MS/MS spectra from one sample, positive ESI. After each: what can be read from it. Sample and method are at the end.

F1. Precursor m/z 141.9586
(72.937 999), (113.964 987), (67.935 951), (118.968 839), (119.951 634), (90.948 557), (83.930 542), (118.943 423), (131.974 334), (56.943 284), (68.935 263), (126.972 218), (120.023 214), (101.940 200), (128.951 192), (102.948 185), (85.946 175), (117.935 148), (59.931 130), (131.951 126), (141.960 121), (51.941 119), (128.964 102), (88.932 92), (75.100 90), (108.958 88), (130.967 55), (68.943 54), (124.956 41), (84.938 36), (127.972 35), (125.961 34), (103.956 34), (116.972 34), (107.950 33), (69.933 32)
Reads as inorganic or metal-containing ion. (p = 0.80). RT 3 s.

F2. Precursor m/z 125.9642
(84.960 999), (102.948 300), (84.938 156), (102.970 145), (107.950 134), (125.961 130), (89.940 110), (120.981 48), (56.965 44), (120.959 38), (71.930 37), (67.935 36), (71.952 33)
Reads as inorganic or metal-containing ion. (p = 0.80). RT 4 s.

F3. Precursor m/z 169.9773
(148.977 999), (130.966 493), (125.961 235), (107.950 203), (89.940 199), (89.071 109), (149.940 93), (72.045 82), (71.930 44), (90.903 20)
Reads as inorganic or metal-containing ion. (p = 0.80). RT 4 s.

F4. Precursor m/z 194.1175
(194.117 999) [C11H16NO2+ precursor], (135.044 575) [C8H7O2+], (58.066 204) [C3H8N+], (107.049 17)
[M]+ of C11H16NO2; best candidate, uncertain: (4-carboxyphenyl)methyl-trimethylazanium, C[N+](C)(C)Cc1ccc(C(=O)O)cc1. (p = 0.58). RT 5 s.
Candidates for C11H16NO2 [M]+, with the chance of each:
  (4-carboxyphenyl)methyl-trimethylazanium, C[N+](C)(C)Cc1ccc(C(=O)O)cc1: 58%
  (3-carboxyphenyl)methyl-trimethylazanium, C[N+](C)(C)Cc1cccc(C(=O)O)c1: 6%
  none of these: 36%

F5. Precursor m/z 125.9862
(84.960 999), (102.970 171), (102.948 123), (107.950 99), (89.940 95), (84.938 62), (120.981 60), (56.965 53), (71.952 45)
Reads as inorganic or metal-containing ion. (p = 0.80). RT 5 s.

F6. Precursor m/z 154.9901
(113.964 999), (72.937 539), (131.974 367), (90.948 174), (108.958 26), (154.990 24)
Reads as inorganic or metal-containing ion. (p = 0.80). RT 6 s.

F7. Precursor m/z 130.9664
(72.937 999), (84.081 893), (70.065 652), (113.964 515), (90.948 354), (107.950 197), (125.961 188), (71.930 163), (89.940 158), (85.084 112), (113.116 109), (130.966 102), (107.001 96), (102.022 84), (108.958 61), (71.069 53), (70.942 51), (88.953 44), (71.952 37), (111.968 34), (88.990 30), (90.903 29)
Probably not a sample metabolite as such: iron adduct ion, FeC2H5NO2+. (p = 0.97). RT 13 s.

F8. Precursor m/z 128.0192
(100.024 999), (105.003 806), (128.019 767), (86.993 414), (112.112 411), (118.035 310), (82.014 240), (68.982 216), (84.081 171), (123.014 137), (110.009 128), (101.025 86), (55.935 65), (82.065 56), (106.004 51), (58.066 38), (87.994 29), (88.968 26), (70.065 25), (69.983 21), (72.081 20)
Probably not a sample metabolite as such: magnesium adduct ion, MgC3H6NO3+. (p = 0.86). RT 13 s.

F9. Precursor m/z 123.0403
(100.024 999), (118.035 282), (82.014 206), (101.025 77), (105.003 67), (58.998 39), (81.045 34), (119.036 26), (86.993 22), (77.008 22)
Probably not a sample metabolite as such: magnesium adduct ion, MgC4H7N2O+. (p = 0.89). RT 13 s.

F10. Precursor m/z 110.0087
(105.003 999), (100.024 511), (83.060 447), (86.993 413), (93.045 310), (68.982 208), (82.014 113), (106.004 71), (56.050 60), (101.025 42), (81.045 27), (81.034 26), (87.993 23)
Probably not a sample metabolite as such: magnesium adduct ion, MgC3H4NO2+. (p = 0.96). RT 14 s.

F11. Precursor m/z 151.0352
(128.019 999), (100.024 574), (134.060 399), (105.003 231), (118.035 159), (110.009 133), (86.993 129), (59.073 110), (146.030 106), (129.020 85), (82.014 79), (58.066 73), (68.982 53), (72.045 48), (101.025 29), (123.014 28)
Probably not a sample metabolite as such: magnesium adduct ion, MgC5H7N2O2+. (p = 0.65). RT 14 s.

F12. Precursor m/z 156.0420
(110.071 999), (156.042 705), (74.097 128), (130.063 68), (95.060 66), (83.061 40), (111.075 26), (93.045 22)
Reads as inorganic or metal-containing ion. This scan alone may not settle the call. (p = 0.78). RT 14 s.

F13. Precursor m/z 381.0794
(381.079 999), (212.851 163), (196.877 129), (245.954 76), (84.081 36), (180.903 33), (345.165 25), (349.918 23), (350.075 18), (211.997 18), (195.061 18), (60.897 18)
Reads as inorganic or metal-containing ion. (p = 0.80). RT 16 s.

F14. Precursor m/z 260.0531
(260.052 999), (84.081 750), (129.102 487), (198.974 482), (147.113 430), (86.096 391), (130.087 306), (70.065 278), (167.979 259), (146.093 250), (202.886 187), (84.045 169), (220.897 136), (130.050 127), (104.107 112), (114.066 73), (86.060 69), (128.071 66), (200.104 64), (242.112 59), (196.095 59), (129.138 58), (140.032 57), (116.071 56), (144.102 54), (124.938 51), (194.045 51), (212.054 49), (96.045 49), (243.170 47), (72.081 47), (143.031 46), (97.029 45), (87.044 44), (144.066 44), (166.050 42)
Best ion formula, uncertain: C11H11NNaO5+. Another ion of the same compound would help confirm this. RT 16 s.

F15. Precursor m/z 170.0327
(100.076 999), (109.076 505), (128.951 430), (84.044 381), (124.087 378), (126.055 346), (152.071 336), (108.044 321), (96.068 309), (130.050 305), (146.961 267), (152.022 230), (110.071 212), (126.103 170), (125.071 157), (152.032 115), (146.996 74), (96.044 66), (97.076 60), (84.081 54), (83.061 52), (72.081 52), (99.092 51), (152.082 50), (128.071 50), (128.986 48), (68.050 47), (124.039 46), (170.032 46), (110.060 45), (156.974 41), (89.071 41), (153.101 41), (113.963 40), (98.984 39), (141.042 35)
Best ion formula, uncertain: C4H9KN3O2+. Another ion of the same compound would help confirm this. Some main peaks are unassigned, so the spectrum may be mixed. RT 18 s.

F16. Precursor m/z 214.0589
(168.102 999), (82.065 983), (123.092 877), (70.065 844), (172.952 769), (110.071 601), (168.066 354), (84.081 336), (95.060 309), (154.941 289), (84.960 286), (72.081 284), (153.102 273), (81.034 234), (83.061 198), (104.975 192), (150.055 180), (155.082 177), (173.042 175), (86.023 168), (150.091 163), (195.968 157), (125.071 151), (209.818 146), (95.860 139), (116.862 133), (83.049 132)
Best ion formula, uncertain: C6H13KN3O3+. This scan alone may not settle the call. RT 18 s.

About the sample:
Species: Rattus
Instrument: Q Exactive
Preparation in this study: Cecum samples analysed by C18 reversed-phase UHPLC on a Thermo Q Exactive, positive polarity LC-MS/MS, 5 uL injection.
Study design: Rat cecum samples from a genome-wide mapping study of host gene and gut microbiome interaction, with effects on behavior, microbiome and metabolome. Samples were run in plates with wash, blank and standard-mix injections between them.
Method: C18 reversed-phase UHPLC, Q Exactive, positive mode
Material: cecum
Project: SEED - Rat Cecum
